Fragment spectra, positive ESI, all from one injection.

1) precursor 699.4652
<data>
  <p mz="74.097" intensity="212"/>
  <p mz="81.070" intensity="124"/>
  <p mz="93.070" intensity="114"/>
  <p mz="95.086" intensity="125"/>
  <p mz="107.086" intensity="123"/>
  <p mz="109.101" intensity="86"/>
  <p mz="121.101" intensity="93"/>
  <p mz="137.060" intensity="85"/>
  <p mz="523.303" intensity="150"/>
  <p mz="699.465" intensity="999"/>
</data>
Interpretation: By mass alone: 137.060 C8H9O2+, 109.101 C8H13+, 107.086 C8H11+, 95.086 C7H11+, 93.070 C7H9+, 81.070 C6H9+. It comes off at 7.0 min.

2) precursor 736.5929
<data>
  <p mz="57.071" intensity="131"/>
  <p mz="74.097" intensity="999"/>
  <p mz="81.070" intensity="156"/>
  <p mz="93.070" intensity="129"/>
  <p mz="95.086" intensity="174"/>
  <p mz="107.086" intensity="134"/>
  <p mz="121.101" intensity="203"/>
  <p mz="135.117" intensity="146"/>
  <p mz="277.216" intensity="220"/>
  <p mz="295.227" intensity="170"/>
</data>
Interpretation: By mass alone: 107.086 C8H11+, 95.086 C7H11+, 93.070 C7H9+. It comes off at 7.0 min.

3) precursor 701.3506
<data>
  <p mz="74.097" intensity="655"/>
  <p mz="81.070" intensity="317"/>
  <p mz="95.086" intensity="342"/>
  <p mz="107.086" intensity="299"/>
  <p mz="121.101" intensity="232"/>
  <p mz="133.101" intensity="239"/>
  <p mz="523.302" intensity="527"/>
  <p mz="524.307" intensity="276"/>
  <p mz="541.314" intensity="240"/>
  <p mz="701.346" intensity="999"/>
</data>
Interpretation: By mass alone: 107.086 C8H11+, 95.086 C7H11+, 81.070 C6H9+. It comes off at 7.0 min.

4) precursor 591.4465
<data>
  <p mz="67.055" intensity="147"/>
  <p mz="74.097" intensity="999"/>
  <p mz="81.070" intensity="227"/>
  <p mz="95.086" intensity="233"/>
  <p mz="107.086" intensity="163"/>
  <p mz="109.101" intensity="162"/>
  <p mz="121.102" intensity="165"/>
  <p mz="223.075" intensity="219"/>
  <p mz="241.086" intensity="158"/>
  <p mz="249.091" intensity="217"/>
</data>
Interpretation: By mass alone: 109.101 C8H13+, 107.086 C8H11+, 95.086 C7H11+. It comes off at 7.0 min.

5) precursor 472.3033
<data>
  <p mz="74.097" intensity="297" ann="C4H12N+"/>
  <p mz="81.071" intensity="202" ann="C6H9+"/>
  <p mz="93.070" intensity="129" ann="C7H9+"/>
  <p mz="95.086" intensity="216" ann="C7H11+"/>
  <p mz="107.086" intensity="216" ann="C8H11+"/>
  <p mz="109.102" intensity="146" ann="C8H13+"/>
  <p mz="121.101" intensity="160"/>
  <p mz="331.060" intensity="328"/>
  <p mz="454.292" intensity="149" ann="C26H41NNaO4+ loss of H2O"/>
  <p mz="472.303" intensity="999" ann="precursor"/>
</data>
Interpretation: The ion is C26H43NNaO5+. Likely class: Steroids and steroid derivatives. Another ion of the same compound would help confirm this. (p = 0.91). It comes off at 7.0 min.

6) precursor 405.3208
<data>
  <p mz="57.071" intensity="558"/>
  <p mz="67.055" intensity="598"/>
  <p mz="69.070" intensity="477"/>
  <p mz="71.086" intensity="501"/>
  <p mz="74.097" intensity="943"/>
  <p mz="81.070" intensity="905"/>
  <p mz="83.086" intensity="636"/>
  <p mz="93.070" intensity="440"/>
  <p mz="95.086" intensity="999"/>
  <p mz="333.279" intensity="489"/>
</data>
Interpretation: By mass alone: 95.086 C7H11+, 93.070 C7H9+, 83.086 C6H11+, 81.070 C6H9+. It comes off at 7.0 min.

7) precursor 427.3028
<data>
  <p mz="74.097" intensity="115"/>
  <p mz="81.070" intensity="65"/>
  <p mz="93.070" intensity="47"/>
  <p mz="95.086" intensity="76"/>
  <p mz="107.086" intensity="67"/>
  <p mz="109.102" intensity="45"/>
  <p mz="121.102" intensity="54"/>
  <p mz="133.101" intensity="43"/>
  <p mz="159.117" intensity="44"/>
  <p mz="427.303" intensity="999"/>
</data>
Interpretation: By mass alone: 109.102 C8H13+, 107.086 C8H11+, 95.086 C7H11+, 93.070 C7H9+. It comes off at 7.0 min.

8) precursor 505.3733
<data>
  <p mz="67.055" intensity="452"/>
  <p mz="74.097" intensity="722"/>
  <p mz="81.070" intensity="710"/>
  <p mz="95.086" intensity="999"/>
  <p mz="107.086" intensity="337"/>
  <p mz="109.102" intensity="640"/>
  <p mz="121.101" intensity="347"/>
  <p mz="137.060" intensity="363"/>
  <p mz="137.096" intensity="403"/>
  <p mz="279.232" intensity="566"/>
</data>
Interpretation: By mass alone: 137.096 C9H13O+, 137.060 C8H9O2+, 109.102 C8H13+, 107.086 C8H11+, 95.086 C7H11+, 81.070 C6H9+. It comes off at 7.0 min.

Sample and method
Source given for the study: environmental samples
Acquired on: Q Exactive HF
Preparation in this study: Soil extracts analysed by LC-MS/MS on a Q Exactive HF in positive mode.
Setting: forest
Method: positive mode LC-MS/MS, Q Exactive HF
Material: forest soil
Data set: Tuebingen Forest Soil Meta-Metabolome
Repository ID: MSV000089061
